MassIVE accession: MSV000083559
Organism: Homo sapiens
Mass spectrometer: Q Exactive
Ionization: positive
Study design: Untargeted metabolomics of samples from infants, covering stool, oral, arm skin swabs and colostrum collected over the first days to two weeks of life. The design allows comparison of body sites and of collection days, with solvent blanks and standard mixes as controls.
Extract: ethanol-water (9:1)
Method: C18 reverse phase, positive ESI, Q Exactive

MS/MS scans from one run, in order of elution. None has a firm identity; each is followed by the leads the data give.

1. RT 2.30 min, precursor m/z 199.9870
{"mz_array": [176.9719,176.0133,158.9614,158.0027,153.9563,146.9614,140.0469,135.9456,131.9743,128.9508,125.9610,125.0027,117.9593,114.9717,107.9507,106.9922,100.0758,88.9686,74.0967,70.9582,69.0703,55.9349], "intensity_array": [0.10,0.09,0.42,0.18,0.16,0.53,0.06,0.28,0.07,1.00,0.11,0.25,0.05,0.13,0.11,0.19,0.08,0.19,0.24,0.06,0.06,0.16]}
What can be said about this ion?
Likely inorganic or metal-containing ion. Estimated probability 0.80.

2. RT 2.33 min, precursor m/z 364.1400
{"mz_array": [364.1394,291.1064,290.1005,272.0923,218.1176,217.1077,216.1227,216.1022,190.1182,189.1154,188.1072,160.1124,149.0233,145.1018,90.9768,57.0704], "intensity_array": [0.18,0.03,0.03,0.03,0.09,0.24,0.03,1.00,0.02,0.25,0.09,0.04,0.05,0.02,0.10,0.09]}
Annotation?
Ion formula probably C18H22NO7+. A better scan would help confirm this. Estimated probability 0.83.
Fragment ions: m/z 57.0704 C4H9+; m/z 149.0233 C8H5O3+; m/z 188.1072 C12H14NO+; m/z 189.1154 C12H15NO+•; m/z 216.1022 C13H14NO2+; m/z 218.1176 C13H16NO2+; m/z 364.1394 C18H22NO7+ precursor

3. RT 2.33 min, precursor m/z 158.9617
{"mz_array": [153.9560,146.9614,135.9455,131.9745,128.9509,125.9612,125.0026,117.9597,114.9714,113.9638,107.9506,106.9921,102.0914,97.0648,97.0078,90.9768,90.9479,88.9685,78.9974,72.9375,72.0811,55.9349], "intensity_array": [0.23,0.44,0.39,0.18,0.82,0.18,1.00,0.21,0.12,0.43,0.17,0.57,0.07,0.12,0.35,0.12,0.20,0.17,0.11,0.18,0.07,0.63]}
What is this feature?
Likely inorganic or metal-containing ion. Estimated probability 0.80.

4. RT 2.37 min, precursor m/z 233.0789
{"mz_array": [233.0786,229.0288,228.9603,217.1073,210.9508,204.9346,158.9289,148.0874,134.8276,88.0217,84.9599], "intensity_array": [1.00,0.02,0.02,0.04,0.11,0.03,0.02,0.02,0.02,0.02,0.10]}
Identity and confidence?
Ion formula probably C11H14NaO4+.

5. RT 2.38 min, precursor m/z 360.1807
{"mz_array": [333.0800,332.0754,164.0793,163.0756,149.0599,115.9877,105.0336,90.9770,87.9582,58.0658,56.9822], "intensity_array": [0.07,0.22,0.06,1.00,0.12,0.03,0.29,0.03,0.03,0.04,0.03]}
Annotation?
[M+NH4]+ of C20H22O5; best candidate, uncertain: Di(propylene glycol) dibenzoate, CC(COCC(C)OC(=O)c1ccccc1)OC(=O)c1ccccc1. Class: Benzene and substituted derivatives. Estimated probability 0.60.
Ranked candidates for C20H22O5 [M+NH4]+: Di(propylene glycol) dibenzoate, CC(COCC(C)OC(=O)c1ccccc1)OC(=O)c1ccccc1 60%; 2-(2-benzoyloxypropoxy)propyl benzoate, CC(COC(=O)c1ccccc1)OCC(C)OC(=O)c1ccccc1 14%; 2-(1-benzoyloxypropan-2-yloxy)propyl benzoate, CC(COC(=O)c1ccccc1)OC(C)COC(=O)c1ccccc1 6%; 3-(3-benzoyloxypropoxy)propyl benzoate, O=C(OCCCOCCCOC(=O)c1ccccc1)c1ccccc1 4%; none of these 16%
Fragment ions: m/z 105.0336 C7H5O+; m/z 149.0599 C9H9O2+; m/z 163.0756 C10H11O2+

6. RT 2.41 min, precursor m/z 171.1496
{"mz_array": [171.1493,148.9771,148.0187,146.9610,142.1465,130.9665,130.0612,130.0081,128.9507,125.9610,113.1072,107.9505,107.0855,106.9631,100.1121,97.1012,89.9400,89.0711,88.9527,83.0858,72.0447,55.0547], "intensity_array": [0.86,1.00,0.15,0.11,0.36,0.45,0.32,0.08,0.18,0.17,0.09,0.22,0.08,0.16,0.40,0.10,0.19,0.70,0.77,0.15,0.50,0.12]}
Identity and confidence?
Ion C9H19N2O+, likely [M+H]+ of C9H18N2O; structure open. Much of the strong signal is not assigned to this ion.

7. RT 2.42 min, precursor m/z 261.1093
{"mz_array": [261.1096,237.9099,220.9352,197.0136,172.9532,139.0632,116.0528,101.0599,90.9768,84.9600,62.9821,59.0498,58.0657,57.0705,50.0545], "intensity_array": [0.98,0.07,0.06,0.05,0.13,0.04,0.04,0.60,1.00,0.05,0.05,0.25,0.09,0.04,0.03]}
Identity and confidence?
Ion formula C13H18NaO4+; adduct and structure open. This ion alone may not settle the call.

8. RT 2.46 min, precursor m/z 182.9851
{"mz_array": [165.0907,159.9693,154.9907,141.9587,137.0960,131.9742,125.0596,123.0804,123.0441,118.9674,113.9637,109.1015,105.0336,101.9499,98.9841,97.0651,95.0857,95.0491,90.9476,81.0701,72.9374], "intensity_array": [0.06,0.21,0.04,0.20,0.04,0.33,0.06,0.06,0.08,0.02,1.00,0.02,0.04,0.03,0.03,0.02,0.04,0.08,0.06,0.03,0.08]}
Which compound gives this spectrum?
Likely inorganic or metal-containing ion. Estimated probability 0.80.

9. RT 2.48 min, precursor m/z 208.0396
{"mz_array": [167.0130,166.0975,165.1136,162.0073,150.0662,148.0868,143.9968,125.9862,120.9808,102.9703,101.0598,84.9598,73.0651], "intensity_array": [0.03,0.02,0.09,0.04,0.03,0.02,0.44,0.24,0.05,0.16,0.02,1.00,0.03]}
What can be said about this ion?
Reads as calcium adduct ion (CaC7H10N3O2+). Estimated probability 0.80.

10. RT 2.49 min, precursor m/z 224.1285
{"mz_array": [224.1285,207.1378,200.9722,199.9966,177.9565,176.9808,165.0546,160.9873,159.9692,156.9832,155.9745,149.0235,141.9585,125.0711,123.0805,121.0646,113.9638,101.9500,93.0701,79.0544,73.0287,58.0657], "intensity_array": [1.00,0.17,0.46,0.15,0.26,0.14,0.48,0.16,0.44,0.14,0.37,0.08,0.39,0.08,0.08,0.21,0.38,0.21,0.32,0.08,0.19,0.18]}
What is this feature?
Ion formula probably C12H18NO3+. Much of the strong signal is not assigned to this ion.

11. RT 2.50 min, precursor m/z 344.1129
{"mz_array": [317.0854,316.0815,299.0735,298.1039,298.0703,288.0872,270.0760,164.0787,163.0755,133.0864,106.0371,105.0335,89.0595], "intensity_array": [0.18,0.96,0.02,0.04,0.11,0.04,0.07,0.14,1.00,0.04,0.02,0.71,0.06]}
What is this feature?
Ion C18H18NO6+, likely [M+H]+ of C18H17NO6; structure open. A better scan would help confirm this. Estimated probability 0.70.
Fragment ions: m/z 89.0595 C4H9O2+; m/z 105.0335 C7H5O+; m/z 163.0755 C10H11O2+; m/z 270.0760 C15H12NO4+ loss of C3H6O2; m/z 298.0703 C16H12NO5+ loss of C2H6O; m/z 316.0815 C16H14NO6+ loss of C2H4

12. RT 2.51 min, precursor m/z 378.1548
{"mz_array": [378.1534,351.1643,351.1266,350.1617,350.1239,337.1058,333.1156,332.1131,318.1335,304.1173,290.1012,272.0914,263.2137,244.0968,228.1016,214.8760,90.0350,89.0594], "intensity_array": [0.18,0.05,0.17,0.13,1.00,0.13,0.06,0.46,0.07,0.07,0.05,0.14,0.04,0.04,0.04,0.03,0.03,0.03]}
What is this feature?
Ion formula probably C19H24NO7+. Estimated probability 0.75.
Fragment ions: m/z 272.0914 C15H14NO4+; m/z 290.1012 C15H16NO5+ loss of C4H8O2; m/z 304.1173 C16H18NO5+ loss of C3H6O2; m/z 318.1335 C17H20NO5+ loss of C2H4O2; m/z 332.1131 C17H18NO6+ loss of C2H6O; m/z 350.1239 C17H20NO7+ loss of C2H4; m/z 350.1617 C18H24NO6+ loss of CO; m/z 378.1534 C19H24NO7+ precursor

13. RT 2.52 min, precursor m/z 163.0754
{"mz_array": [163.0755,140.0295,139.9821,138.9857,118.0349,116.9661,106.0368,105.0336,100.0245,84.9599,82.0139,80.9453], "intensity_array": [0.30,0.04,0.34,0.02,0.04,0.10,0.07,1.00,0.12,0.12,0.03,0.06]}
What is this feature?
Ion formula C10H11O2+; adduct and structure open. A better scan would help confirm this. Estimated probability 0.98.
Ranked candidates: Benzoylacetone, CC(=O)CC(=O)c1ccccc1 as [M+H]+ 30%; 2-hydroxypropyl benzoate, CC(O)COC(=O)c1ccccc1 as [M+H-H2O]+ 4%; none of these 66%
Fragment ions: m/z 105.0336 C7H5O+ loss of C3H6O; m/z 163.0755 C10H11O2+ precursor

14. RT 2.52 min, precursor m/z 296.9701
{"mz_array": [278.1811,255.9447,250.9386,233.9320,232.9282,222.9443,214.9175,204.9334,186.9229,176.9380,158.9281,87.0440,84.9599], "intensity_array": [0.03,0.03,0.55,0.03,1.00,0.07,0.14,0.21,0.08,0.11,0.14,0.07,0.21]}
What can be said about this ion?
Likely inorganic or metal-containing ion. Estimated probability 0.80.

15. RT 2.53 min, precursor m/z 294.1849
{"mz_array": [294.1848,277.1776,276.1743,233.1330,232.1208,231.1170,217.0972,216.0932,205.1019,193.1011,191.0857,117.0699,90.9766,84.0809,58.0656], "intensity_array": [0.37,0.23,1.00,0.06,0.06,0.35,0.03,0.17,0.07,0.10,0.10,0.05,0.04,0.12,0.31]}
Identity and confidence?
Likely E-10-Hydroxyamitriptyline, CN(C)CCC=C1c2ccccc2CC(O)c2ccccc21 (C20H23NO, [M+H]+). Estimated probability 0.73.
Ranked candidates for C20H23NO [M+H]+: E-10-Hydroxyamitriptyline, CN(C)CCC=C1c2ccccc2CC(O)c2ccccc21 73%; CN(C)CCCC1(O)c2ccccc2C=Cc2ccccc21 5%; none of these 22%
Fragment ions: m/z 58.0656 C3H8N+ dimethyliminium; m/z 84.0809 C5H10N+; m/z 117.0699 C9H9+; m/z 191.0857 C15H11+; m/z 193.1011 C15H13+; m/z 205.1019 C16H13+ loss of C4H11NO; m/z 216.0932 C17H12+•; m/z 231.1170 C18H15+ loss of C2H9NO; m/z 233.1330 C18H17+ loss of C2H7NO; m/z 276.1743 C20H22N+ loss of H2O; m/z 294.1848 C20H24NO+ precursor

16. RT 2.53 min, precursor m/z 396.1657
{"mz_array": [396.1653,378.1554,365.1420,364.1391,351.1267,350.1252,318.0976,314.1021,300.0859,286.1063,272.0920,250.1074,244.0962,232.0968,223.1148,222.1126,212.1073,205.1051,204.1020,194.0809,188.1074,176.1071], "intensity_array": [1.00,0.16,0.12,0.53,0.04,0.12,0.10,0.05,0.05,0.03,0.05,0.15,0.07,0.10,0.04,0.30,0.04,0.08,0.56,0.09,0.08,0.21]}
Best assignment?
Ion formula probably C19H26NO8+. This ion alone may not settle the call. Estimated probability 0.65.
Fragment ions: m/z 176.1071 C11H14NO+; m/z 188.1074 C12H14NO+; m/z 194.0809 C10H12NO3+; m/z 204.1020 C12H14NO2+; m/z 212.1073 C14H14NO+; m/z 222.1126 C12H16NO3+; m/z 232.0968 C13H14NO3+; m/z 244.0962 C14H14NO3+; m/z 250.1074 C13H16NO4+; m/z 286.1063 C16H16NO4+; m/z 300.0859 C16H14NO5+ loss of C3H12O3; m/z 314.1021 C17H16NO5+ loss of C2H10O3; m/z 318.0976 C16H16NO6+ loss of C3H10O2; m/z 350.1252 C17H20NO7+ loss of C2H6O; m/z 364.1391 C18H22NO7+ loss of CH4O; m/z 378.1554 C19H24NO7+ loss of H2O; m/z 396.1653 C19H26NO8+ precursor

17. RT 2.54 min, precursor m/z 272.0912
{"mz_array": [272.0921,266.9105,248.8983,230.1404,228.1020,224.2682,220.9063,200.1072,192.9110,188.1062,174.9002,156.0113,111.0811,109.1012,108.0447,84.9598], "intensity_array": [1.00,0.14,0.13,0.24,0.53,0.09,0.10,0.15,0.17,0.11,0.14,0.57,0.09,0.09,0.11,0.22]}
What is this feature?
Mass differences fit CO2 to 228.1020. By mass alone: 111.0811 C7H11O+, 109.1012 C8H13+. No formula scored well. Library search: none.

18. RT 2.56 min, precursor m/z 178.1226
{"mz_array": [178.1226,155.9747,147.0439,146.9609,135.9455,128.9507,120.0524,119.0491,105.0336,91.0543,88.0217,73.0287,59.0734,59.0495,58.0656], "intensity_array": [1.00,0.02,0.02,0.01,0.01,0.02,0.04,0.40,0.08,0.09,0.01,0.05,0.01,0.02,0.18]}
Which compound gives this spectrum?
Likely trimethyl(phenacyl)azanium, C[N+](C)(C)CC(=O)c1ccccc1 (C11H16NO, [M]+). Estimated probability 0.77.
Ranked candidates for C11H16NO [M]+: trimethyl(phenacyl)azanium, C[N+](C)(C)CC(=O)c1ccccc1 77%; none of these 23%
Fragment ions: m/z 58.0656 C3H8N+ dimethyliminium; m/z 59.0495 C3H7O+; m/z 91.0543 C7H7+ loss of C4H9NO; m/z 105.0336 C7H5O+ benzoyl; m/z 119.0491 C8H7O+ (piece *CC(=O)c1ccccc1); m/z 178.1226 C11H16NO+ precursor

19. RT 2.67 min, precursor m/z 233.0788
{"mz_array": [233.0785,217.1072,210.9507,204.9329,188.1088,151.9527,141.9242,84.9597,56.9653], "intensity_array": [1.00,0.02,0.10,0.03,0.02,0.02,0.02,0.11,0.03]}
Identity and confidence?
Likely inorganic or metal-containing ion. A better scan would help confirm this. Estimated probability 0.77.

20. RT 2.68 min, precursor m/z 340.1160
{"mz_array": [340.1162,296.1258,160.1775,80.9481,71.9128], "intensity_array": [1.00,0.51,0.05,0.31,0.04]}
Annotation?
Ion C17H19NNaO5+, likely [M+Na]+ of C17H19NO5; structure open. This ion alone may not settle the call. Estimated probability 0.82.
Fragment ions: m/z 296.1258 C16H19NNaO3+ loss of CO2; m/z 340.1162 C17H19NNaO5+ precursor

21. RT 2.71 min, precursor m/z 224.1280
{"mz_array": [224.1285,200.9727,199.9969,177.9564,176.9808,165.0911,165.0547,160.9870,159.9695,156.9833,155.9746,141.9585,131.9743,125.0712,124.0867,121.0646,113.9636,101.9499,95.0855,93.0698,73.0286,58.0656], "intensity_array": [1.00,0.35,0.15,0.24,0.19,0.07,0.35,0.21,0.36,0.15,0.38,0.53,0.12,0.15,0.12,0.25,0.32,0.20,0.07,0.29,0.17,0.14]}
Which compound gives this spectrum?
Ion formula probably C12H18NO3+. A better scan would help confirm this. Much of the strong signal is not assigned to this ion.

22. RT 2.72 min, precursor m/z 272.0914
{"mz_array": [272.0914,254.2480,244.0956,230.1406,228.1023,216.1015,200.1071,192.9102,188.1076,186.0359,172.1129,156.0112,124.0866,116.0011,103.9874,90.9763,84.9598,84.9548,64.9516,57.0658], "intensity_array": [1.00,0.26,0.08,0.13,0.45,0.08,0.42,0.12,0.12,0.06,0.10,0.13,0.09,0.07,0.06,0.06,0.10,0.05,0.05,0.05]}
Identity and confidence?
Ion formula probably C15H14NO4+. Estimated probability 0.53.
Fragment ions: m/z 172.1129 C12H14N+ loss of C3O4; m/z 188.1076 C12H14NO+ loss of C3O3; m/z 200.1071 C13H14NO+ loss of C2O3; m/z 216.1015 C13H14NO2+ loss of C2O2; m/z 228.1023 C14H14NO2+ loss of CO2; m/z 244.0956 C14H14NO3+ loss of CO; m/z 272.0914 C15H14NO4+ precursor
